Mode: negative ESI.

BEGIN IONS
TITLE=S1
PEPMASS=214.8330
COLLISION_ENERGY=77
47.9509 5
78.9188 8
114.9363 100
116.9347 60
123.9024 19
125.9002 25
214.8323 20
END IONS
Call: Likely inorganic or metal-containing ion. Retention time: 8.7 min.

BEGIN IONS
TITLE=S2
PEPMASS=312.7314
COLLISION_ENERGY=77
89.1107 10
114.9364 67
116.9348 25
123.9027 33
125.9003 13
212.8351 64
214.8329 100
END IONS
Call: Likely inorganic or metal-containing ion. Retention time: 8.7 min.

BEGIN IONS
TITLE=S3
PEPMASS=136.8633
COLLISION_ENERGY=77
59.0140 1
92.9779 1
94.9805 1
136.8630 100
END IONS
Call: Likely inorganic or metal-containing ion. This scan alone may not settle the call. Retention time: 8.7 min.

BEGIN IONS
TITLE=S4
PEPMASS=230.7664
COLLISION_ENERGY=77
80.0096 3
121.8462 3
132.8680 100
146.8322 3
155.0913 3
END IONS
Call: Likely inorganic or metal-containing ion. Retention time: 8.7 min.

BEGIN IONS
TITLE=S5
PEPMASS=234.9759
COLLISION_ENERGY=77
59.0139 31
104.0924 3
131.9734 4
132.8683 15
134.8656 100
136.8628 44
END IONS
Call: Likely inorganic or metal-containing ion. The spectrum may be mixed. Retention time: 8.7 min.

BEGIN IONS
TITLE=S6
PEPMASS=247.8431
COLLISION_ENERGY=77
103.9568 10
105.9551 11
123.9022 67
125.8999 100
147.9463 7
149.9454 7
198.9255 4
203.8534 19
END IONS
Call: Likely inorganic or metal-containing ion. Retention time: 8.7 min.

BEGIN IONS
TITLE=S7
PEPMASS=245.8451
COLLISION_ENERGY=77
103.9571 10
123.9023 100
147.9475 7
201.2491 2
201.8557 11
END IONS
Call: Likely inorganic or metal-containing ion. Retention time: 8.7 min.

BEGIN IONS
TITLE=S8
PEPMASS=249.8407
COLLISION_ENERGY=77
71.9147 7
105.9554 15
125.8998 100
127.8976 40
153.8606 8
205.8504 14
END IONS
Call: Likely inorganic or metal-containing ion. Retention time: 8.7 min.

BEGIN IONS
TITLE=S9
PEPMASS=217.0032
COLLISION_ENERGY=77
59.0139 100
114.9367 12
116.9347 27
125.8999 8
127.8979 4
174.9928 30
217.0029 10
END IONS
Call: Mass differences fit C2H2O to 174.9928. Ranked ion formulas (unconfirmed): C4H11O6P2- (53% of fragment height); C5H5N4O4S- (53% of fragment height). If right, neutral C4H12O6P2, [M-H]-. If C4H11O6P2-: main product ions: 174.9928 C2H9O5P2-, 59.0139 C2H3O2-. Retention time: 8.7 min.

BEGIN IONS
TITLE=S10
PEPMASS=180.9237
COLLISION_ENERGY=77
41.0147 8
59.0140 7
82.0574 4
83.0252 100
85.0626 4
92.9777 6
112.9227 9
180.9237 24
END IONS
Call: No confident match or formula. Retention time: 8.7 min.

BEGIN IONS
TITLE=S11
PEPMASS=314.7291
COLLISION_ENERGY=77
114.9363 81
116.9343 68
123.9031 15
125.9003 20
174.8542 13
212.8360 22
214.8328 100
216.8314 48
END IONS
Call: Likely inorganic or metal-containing ion. Retention time: 8.7 min.

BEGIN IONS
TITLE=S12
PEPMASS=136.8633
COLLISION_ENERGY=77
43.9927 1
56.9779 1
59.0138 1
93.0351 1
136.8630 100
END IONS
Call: Likely inorganic or metal-containing ion. This scan alone may not settle the call. Retention time: 8.7 min.

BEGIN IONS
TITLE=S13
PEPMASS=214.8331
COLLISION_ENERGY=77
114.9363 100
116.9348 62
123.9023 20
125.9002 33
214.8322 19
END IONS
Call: Likely inorganic or metal-containing ion. Retention time: 8.7 min.

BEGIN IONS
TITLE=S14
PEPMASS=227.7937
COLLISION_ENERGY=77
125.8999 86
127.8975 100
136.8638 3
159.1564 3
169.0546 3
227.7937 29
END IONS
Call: Likely inorganic or metal-containing ion. Retention time: 8.7 min.

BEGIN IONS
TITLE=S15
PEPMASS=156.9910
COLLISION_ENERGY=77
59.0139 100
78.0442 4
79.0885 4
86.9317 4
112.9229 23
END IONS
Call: Mass differences fit H3PO4 to 59.0139. Retention time: 8.7 min.

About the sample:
Mass spectrometer: Thermo Orbitrap Exploris 240
Run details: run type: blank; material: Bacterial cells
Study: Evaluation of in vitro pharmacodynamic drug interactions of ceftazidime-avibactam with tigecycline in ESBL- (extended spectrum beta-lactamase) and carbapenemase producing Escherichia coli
